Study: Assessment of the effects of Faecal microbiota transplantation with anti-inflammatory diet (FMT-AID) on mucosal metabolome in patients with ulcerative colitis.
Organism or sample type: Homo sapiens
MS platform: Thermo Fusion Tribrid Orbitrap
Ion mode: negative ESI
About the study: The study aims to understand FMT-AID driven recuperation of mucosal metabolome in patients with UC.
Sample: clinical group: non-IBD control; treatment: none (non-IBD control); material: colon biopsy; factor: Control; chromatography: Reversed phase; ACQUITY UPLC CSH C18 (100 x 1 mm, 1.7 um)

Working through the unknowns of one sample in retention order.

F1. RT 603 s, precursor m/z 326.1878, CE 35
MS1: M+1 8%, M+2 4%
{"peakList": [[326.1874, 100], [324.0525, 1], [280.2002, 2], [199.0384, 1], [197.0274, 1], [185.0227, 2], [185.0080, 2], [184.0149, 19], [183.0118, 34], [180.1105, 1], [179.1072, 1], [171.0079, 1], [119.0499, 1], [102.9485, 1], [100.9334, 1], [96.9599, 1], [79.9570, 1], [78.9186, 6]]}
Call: Likely formula C18H30O3S ([M-H]-, ion C18H29O3S-). Likely class: Benzene and substituted derivatives. The selected precursor is its M+1 isotope peak. Confidence 0.93.

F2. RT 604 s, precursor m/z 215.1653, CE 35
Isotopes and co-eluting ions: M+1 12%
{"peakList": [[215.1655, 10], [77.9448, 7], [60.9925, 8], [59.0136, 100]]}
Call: Likely formula C12H24O3 ([M-H]-, ion C12H23O3-). Confidence 0.88.
Fragment ions: 59.0136: C2H3O2- (C10H20O lost); 60.9925: CHO3- (C11H22 lost); 215.1655: C12H23O3- precursor
Candidates for C12H24O3 [M-H]-, with the chance of each: 3-hydroxylauric acid, CCCCCCCCCC(O)CC(=O)O: 0.48; something else: 0.52

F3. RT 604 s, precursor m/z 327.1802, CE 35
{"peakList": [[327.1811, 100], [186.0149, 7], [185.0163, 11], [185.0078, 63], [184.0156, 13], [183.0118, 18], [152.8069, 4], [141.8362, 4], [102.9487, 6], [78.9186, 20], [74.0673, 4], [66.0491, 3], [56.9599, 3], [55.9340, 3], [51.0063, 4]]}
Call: Ion formula C18H29O3S-; adduct and structure open. The selected precursor is its M+2 isotope peak. The spectrum may be mixed.

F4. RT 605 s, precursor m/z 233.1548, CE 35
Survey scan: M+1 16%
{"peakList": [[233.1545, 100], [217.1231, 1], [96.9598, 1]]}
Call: Ion formula C15H21O2-; adduct and structure open.

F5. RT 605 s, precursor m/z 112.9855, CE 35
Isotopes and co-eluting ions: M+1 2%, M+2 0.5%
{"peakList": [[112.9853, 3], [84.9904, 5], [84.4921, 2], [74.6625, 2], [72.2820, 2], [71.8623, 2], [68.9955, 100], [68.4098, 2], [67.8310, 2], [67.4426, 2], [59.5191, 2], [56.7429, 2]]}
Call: Ion formula C2F3O2-; adduct and structure open. Confidence 0.97.
Fragment ions: 68.9955: CF3- (CO2 lost); 84.9904: CF3O- (CO lost); 112.9853: C2F3O2- precursor

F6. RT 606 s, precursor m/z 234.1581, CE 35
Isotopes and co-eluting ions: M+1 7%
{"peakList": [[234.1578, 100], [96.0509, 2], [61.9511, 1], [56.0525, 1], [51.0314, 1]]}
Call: Ion formula C15H21O2-; adduct and structure open. The selected precursor is its M+1 isotope peak.

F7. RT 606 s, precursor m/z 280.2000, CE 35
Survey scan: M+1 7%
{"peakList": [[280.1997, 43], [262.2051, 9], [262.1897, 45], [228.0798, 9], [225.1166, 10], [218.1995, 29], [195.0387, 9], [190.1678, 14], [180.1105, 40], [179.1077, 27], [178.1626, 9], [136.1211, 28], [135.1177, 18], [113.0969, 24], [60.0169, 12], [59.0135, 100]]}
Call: Ion formula C17H27O3-; adduct and structure open. The selected precursor is its M+1 isotope peak.

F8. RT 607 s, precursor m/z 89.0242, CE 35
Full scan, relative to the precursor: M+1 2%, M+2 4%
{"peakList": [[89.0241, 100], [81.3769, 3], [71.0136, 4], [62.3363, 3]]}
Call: Ion formula C3H5O3-; adduct and structure open. This scan alone may not settle the call.

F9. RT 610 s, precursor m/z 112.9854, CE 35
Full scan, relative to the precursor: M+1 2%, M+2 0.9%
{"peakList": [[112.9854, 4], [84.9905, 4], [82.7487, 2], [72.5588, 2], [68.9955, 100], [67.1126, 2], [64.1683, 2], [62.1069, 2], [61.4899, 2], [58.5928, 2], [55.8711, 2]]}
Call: Ion formula C2F3O2-; adduct and structure open. Confidence 0.97.
Fragment ions: 68.9955: CF3- (CO2 lost); 112.9854: C2F3O2- precursor

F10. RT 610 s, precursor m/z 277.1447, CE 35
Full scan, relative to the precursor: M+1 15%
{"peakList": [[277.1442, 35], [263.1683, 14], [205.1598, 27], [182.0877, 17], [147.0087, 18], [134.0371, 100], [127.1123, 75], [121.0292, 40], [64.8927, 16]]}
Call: Likely formula C16H22O4 ([M-H]-, ion C16H21O4-). Confidence 0.97.
Fragment ions: 121.0292: C7H5O2- (C9H16O2 lost); 127.1123: C8H15O- (C8H6O3 lost); 134.0371: C8H6O2-•; 205.1598: C14H21O- (C2O3 lost); 277.1442: C16H21O4- precursor
Candidates for C16H22O4 [M-H]-, with the chance of each: MEHP, CCCCC(CC)COC(=O)c1ccccc1C(=O)O: 0.30; Octyl hydrogen phthalate, CCCCCCCCOC(=O)c1ccccc1C(=O)O: 0.11; something else: 0.59

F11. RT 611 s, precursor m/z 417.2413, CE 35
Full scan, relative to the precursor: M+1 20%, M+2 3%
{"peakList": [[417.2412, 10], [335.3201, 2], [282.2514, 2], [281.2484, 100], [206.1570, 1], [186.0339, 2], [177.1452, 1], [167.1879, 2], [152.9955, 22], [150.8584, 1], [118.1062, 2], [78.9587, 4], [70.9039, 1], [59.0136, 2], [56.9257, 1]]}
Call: [M-H]- of C21H39O6P; a weak lead is CPA(18:1(9Z)/0:0), CCCCCCCCC=CCCCCCCCC(=O)OCC1COP(=O)(O)O1 or something close to it. Confidence 0.66.
Fragment ions: 78.9587: O3P-; 152.9955: C3H6O5P-; 281.2484: C18H33O2- (C3H5O4P lost); 417.2412: C21H38O6P- precursor
Candidates for C21H39O6P [M-H]-, with the chance of each: CPA(18:1(9Z)/0:0), CCCCCCCCC=CCCCCCCCC(=O)OCC1COP(=O)(O)O1: 0.66; something else: 0.34

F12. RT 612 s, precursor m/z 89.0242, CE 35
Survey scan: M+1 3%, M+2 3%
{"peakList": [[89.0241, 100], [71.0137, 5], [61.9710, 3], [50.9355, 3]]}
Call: Best ion formula, uncertain: C3H5O3-.

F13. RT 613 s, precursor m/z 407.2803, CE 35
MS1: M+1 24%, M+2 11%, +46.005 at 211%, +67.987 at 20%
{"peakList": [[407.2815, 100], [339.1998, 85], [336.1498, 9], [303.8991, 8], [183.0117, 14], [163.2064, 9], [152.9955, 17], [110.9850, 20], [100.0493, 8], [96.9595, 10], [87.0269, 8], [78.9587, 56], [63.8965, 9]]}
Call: Ion formula C24H39O5-; adduct and structure open. This scan alone may not settle the call. Much of the strong signal is not assigned to this ion.

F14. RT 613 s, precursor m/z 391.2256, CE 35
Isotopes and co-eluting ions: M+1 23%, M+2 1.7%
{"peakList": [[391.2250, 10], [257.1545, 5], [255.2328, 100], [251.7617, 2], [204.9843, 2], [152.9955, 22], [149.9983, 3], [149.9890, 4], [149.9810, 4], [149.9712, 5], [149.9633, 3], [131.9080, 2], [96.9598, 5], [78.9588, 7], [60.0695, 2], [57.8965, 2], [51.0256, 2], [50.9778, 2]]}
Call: [M-H]- of C19H37O6P; a weak lead is CPA(16:0/0:0), CCCCCCCCCCCCCCCC(=O)OCC1COP(=O)(O)O1 or something close to it. Confidence 0.61.
Fragment ions: 78.9588: O3P-; 152.9955: C3H6O5P-; 255.2328: C16H31O2- (C3H5O4P lost); 257.1545: C17H21O2- (C2H15O4P lost); 391.2250: C19H36O6P- precursor
Candidates for C19H37O6P [M-H]-, with the chance of each: CPA(16:0/0:0), CCCCCCCCCCCCCCCC(=O)OCC1COP(=O)(O)O1: 0.61; something else: 0.39

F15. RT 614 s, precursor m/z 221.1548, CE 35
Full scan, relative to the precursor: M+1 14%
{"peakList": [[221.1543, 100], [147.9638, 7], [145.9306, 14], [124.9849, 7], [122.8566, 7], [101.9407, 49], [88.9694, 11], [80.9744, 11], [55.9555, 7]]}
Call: Best ion formula, uncertain: C14H21O2-.

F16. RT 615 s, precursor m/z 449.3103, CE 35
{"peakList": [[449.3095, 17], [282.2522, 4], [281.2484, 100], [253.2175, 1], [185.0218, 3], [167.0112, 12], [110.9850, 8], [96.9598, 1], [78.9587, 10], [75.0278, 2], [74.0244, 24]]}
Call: [M-H]- of C26H43NO5; probably Glycoursodeoxycholic acid, CC(CCC(=O)NCC(=O)O)C1CCC2C3C(O)CC4CC(O)CCC4(C)C3CCC12C or a near isomer. Likely class: Steroids and steroid derivatives. The selected precursor is its M+1 isotope peak. Confidence 0.88. The spectrum may be mixed.

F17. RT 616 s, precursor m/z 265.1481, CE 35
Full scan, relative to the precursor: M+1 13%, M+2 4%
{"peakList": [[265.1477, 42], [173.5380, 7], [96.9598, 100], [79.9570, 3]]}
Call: [M-H]- of C12H26O4S; probably Dodecyl sulfate, CCCCCCCCCCCCOS(=O)(=O)O or a near isomer. Likely class: Organic sulfuric acids and derivatives. Confidence 0.80.
Fragment ions: 96.9598: HO4S- (C12H24 lost); 265.1477: C12H25O4S- precursor
Candidates for C12H26O4S [M-H]-, with the chance of each: Dodecyl sulfate, CCCCCCCCCCCCOS(=O)(=O)O: 0.80; something else: 0.20

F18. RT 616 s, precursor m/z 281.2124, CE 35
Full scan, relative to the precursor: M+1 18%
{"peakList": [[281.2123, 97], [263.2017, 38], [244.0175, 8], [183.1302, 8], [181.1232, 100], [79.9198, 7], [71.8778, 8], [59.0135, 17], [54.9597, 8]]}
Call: Probably FA 17:2;O, C17H30O3, as [M-H]-. Confidence 0.72.
Fragment ions: 59.0135: C2H3O2-; 181.1232: C11H17O2- (C6H12O lost); 263.2017: C17H27O2- (H2O lost); 281.2123: C17H29O3- precursor

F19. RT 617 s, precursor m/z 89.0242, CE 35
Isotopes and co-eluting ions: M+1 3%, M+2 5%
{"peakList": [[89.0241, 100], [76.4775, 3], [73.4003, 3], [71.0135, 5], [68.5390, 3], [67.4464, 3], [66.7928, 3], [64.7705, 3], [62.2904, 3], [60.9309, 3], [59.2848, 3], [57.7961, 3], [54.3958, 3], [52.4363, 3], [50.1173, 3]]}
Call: Ion formula C3H5O3-; adduct and structure open. This scan alone may not settle the call.

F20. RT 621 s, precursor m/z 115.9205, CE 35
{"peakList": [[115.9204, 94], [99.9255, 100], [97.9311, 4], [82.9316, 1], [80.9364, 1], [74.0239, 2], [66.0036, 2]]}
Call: Likely inorganic or metal-containing ion. This scan alone may not settle the call. Confidence 0.78.

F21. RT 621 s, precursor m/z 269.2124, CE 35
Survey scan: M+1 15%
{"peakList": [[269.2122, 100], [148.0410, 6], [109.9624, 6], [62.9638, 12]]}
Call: Best ion formula, uncertain: C16H29O3-.

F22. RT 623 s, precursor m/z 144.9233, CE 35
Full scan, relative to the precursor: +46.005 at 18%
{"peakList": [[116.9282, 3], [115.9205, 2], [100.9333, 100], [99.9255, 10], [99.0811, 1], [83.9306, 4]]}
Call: Likely inorganic or metal-containing ion. Confidence 0.80.

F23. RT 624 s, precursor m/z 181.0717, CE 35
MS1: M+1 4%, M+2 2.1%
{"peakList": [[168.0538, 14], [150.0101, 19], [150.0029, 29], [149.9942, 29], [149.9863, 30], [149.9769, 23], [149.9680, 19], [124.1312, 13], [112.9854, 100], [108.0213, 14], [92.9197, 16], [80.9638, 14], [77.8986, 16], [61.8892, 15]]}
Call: Best ion formula, uncertain: C6H13O6-. This scan alone may not settle the call. Much of the strong signal is not assigned to this ion.

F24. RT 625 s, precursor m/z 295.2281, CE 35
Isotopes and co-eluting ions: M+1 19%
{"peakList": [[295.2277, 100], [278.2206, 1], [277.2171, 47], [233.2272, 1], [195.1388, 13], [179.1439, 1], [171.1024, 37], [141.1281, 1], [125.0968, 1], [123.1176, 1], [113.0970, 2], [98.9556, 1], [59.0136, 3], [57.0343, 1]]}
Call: Tentatively the lipid FA 18:2;O (C18H32O3, [M-H]-). Confidence 0.57.
Fragment ions: 59.0136: C2H3O2-; 171.1024: C9H15O3- (C9H16 lost); 195.1388: C12H19O2- (C6H12O lost); 277.2171: C18H29O2- (H2O lost); 295.2277: C18H31O3- precursor

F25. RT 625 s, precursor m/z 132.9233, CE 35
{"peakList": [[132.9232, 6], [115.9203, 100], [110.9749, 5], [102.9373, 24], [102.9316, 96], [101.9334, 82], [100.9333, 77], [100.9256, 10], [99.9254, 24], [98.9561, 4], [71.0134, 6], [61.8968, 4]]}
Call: Likely inorganic or metal-containing ion. Confidence 0.80.
